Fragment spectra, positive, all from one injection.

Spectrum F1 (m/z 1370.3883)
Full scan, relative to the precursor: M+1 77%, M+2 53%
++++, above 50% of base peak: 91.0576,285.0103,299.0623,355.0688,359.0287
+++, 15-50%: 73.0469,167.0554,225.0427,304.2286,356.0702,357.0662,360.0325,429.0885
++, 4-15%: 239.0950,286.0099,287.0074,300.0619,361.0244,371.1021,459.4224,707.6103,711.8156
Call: Likely siloxane background ion. tR 476 s. CE 30.

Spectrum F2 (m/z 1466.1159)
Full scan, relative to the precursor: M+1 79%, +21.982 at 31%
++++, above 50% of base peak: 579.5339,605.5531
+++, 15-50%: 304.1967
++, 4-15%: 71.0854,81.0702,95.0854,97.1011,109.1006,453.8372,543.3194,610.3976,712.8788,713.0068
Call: Fragments with one fitting formula: 109.1006 C8H13+, 97.1011 C7H13+, 95.0854 C7H11+, 81.0702 C6H9+, 71.0854 C5H11+. No confident formula. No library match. tR 372 s. CE 30.

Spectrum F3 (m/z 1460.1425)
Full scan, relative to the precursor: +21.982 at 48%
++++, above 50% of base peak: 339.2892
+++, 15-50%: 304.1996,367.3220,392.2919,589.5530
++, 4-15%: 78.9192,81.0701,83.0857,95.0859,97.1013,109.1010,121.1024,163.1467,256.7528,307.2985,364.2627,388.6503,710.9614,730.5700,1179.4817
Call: Fragments with one fitting formula: 109.1010 C8H13+, 97.1013 C7H13+, 95.0859 C7H11+, 83.0857 C6H11+, 81.0701 C6H9+. No confident formula. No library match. tR 391 s. CE 30.

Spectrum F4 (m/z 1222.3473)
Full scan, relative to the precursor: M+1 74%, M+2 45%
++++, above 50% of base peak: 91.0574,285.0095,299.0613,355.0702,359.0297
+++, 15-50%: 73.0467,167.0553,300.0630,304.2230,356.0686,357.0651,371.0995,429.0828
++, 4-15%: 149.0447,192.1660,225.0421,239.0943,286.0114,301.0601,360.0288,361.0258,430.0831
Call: Likely siloxane background ion. tR 426 s. CE 30.

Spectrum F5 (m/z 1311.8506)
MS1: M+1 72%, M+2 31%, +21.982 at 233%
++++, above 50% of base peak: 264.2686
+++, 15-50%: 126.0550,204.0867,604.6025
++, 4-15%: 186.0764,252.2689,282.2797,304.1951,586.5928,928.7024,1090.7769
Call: [M+H]+ of C66H122N2O23; a weak lead is GA1 d18:1/22:0, CCCCCCCCCCCCCC=CC(O)C(COC1OC(CO)C(OC2OC(CO)C(OC3OC(CO)C(O)C(OC4OC(CO)C(O)C(O)C4O)C3NC(C)=O)C(O)C2O)C(O)C1O)NC(=O)CCCCCCCCCCCCCCCCCCCCC or something close to it. tR 372 s. CE 30.
Peak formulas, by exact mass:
- 1090.7769: C55H112NO19+
- 282.2797: C18H36NO+
- 264.2686: C18H34N+
- 252.2689: C17H34N+
- 204.0867: C8H14NO5+
- 186.0764: C8H12NO4+
- 126.0550: C6H8NO2+

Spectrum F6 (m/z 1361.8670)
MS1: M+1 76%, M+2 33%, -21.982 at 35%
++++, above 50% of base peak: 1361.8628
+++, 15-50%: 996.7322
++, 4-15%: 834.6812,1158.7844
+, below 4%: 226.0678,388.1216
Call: Likely formula C68H126N2O23 ([M+Na]+, ion C68H126N2NaO23+). tR 410 s. CE 30.
Chance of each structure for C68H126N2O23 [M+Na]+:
- 0.05 iGb4Cer d18:1/24:0, CCCCCCCCCCCCCC=CC(O)C(COC1OC(CO)C(OC2OC(CO)C(O)C(OC3OC(CO)C(O)C(OC4OC(CO)C(O)C(O)C4NC(C)=O)C3O)C2O)C(O)C1O)NC(=O)CCCCCCCCCCCCCCCCCCCCCCC
- 0.05 Gb4Cer d18:1/24:0, CCCCCCCCCCCCCC=CC(O)C(COC1OC(CO)C(OC2OC(CO)C(OC3OC(CO)C(O)C(OC4OC(CO)C(O)C(O)C4NC(C)=O)C3O)C(O)C2O)C(O)C1O)NC(=O)CCCCCCCCCCCCCCCCCCCCCCC
- 0.90 none of these
Peak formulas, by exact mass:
- 1361.8628: C68H126N2NaO23+ precursor
- 1158.7844: C60H113NNaO18+
- 388.1216: C14H23NNaO10+
- 226.0678: C8H13NNaO5+

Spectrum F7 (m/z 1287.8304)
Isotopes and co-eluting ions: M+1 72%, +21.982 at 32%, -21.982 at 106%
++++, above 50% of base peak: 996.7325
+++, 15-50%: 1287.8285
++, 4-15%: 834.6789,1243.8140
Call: [M+Na]+ of C65H120N2O21; a weak lead is GM3 d20:1/22:0, CCCCCCCCCCCCCCCC=CC(O)C(COC1OC(CO)C(OC2OC(CO)C(O)C(OC3(C(=O)O)CC(O)C(NC(C)=O)C(C(O)C(O)CO)O3)C2O)C(O)C1O)NC(=O)CCCCCCCCCCCCCCCCCCCCC or something close to it. Class: Sphingolipids. tR 380 s. CE 30.
Chance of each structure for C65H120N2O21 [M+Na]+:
- 0.14 GM3 d18:1/24:0, CCCCCCCCCCCCCC=CC(O)C(COC1OC(CO)C(OC2OC(CO)C(O)C(OC3(C(=O)O)CC(O)C(NC(C)=O)C(C(O)C(O)CO)O3)C2O)C(O)C1O)NC(=O)CCCCCCCCCCCCCCCCCCCCCCC
- 0.05 CCCCCCCCCCCCCCCCCCCCCC=CC(O)C(COC1OC(CO)C(OC2OC(CO)C(O)C(OC3(C(=O)O)CC(O)C(NC(C)=O)C(C(O)C(O)CO)O3)C2O)C(O)C1O)NC(=O)CCCCCCCCCCCCCCC
- 0.04 CCCCCCCCCCCCCCCCCCCC=CC(O)C(COC1OC(CO)C(OC2OC(CO)C(O)C(OC3(C(=O)O)CC(O)C(NC(C)=O)C(C(O)C(O)CO)O3)C2O)C(O)C1O)NC(=O)CCCCCCCCCCCCCCCCC
- 0.03 GM3 d20:1/22:0, CCCCCCCCCCCCCCCC=CC(O)C(COC1OC(CO)C(OC2OC(CO)C(O)C(OC3(C(=O)O)CC(O)C(NC(C)=O)C(C(O)C(O)CO)O3)C2O)C(O)C1O)NC(=O)CCCCCCCCCCCCCCCCCCCCC
- 0.74 none of these

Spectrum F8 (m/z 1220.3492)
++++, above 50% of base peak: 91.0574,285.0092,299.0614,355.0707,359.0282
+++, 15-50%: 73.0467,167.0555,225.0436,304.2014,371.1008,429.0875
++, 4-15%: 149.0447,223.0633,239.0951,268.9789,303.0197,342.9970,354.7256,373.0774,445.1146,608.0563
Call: Likely siloxane background ion. tR 425 s. CE 30.

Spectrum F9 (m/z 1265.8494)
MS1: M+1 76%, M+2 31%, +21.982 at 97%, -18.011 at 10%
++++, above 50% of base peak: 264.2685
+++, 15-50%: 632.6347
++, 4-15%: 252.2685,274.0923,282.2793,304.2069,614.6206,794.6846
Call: [M+H]+ of C65H120N2O21; a weak lead is GM3 d18:1/24:0, CCCCCCCCCCCCCC=CC(O)C(COC1OC(CO)C(OC2OC(CO)C(O)C(OC3(C(=O)O)CC(O)C(NC(C)=O)C(C(O)C(O)CO)O3)C2O)C(O)C1O)NC(=O)CCCCCCCCCCCCCCCCCCCCCCC or something close to it. tR 380 s. CE 30.
Chance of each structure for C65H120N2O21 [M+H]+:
- 0.64 GM3 d18:1/24:0, CCCCCCCCCCCCCC=CC(O)C(COC1OC(CO)C(OC2OC(CO)C(O)C(OC3(C(=O)O)CC(O)C(NC(C)=O)C(C(O)C(O)CO)O3)C2O)C(O)C1O)NC(=O)CCCCCCCCCCCCCCCCCCCCCCC
- 0.36 none of these
Peak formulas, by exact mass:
- 794.6846: C48H92NO7+
- 304.2069: C22H26N+
- 282.2793: C18H36NO+
- 274.0923: C11H16NO7+
- 264.2685: C18H34N+
- 252.2685: C17H34N+

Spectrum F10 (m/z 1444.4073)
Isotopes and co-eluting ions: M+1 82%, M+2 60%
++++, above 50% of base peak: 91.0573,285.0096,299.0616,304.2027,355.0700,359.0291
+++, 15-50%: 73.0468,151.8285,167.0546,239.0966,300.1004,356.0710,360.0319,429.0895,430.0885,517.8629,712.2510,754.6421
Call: Likely siloxane background ion. tR 499 s. CE 30.

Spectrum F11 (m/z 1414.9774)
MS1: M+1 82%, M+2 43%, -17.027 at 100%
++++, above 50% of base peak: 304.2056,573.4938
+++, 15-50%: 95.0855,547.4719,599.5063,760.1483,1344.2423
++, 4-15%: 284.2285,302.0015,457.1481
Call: Best ion formula, uncertain: C77H142NO17P2+. A better scan would help confirm this. Some main peaks are unassigned, so the spectrum may be mixed. tR 527 s. CE 30.

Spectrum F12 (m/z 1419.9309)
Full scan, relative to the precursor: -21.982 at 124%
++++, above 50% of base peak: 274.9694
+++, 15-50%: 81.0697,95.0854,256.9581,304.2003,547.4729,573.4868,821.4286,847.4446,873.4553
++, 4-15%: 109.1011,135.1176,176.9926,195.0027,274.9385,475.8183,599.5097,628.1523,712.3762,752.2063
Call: Best ion formula, uncertain: C77H138NaO17P2+. tR 528 s. CE 30.
Peak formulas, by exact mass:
- 274.9694: C3H10NaO9P2+
- 256.9581: C3H8NaO8P2+
- 195.0027: C3H9NaO6P+
- 176.9926: C3H7NaO5P+
- 135.1176: C10H15+
- 109.1011: C8H13+
- 95.0854: C7H11+
- 81.0697: C6H9+

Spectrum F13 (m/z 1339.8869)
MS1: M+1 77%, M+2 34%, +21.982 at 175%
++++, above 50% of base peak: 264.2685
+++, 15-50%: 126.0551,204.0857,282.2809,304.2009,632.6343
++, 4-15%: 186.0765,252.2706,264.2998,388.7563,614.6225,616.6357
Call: [M+H]+ of C68H126N2O23; a weak lead is CCCCCCCCCCCCCC=CC(O)C(COC1OC(CO)C(OC2OC(CO)C(O)C(OC3OC(CO)C(O)C(OC4OC(CO)C(O)C(O)C4O)C3NC(C)=O)C2O)C(O)C1O)NC(=O)CCCCCCCCCCCCCCCCCCCCCCC or something close to it. This ion alone may not settle the call. tR 409 s. CE 30.
Peak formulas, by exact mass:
- 264.2685: C18H34N+
- 204.0857: C8H14NO5+
- 186.0765: C8H12NO4+
- 126.0551: C6H8NO2+

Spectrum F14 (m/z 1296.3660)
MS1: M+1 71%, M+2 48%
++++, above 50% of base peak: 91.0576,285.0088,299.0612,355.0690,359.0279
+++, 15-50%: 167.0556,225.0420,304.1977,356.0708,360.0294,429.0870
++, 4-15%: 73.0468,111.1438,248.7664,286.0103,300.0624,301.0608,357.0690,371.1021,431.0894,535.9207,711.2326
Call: Likely siloxane background ion. tR 450 s. CE 30.

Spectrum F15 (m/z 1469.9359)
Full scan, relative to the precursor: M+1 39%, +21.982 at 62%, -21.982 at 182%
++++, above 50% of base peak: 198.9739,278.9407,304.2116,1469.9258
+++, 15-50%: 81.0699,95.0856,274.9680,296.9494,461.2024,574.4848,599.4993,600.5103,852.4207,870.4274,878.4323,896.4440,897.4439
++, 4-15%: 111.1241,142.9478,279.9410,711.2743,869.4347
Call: Fragments with one fitting formula: 95.0856 C7H11+, 81.0699 C6H9+. No confident formula. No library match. tR 528 s. CE 30.

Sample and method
Source: Homo sapiens
Instrument: Thermo Q Exactive HF hybrid Orbitrap
Sample metadata: genotype: HADHA mutant; time: 6 days; mass range: highmz; treatment: fatty acid supplementation; method: reversed phase C18, positive mode; material: iPSC-derived cardiomyocytes
Project: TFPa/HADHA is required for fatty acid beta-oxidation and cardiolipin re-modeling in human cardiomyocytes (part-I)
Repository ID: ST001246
